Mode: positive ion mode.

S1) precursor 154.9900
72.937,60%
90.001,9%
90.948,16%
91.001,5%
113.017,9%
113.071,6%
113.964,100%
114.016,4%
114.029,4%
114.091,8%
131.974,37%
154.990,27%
Likely inorganic or metal-containing ion. Elutes at 9.3 min.

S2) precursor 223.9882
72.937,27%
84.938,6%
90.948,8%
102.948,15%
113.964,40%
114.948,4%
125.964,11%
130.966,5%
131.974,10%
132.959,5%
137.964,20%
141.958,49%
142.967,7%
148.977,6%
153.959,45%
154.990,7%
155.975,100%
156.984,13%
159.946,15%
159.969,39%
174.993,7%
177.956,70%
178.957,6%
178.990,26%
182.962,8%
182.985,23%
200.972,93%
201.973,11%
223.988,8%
Likely inorganic or metal-containing ion. Elutes at 9.3 min.

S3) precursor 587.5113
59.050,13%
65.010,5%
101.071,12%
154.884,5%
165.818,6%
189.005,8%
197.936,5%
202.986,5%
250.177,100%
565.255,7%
Small ions: 101.071 C4H9N2O+, 59.050 C3H7O+. Elutes at 9.3 min.

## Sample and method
Sample origin: Mus musculus
Instrument: Q Exactive
Treatment: control (no sleep deprivation)
Strain: C57BL/6N
Material: serum
Health: healthy
Method: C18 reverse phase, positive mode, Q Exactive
Extract: methanol-water (4:1)
Project: ONR Primary - plasma
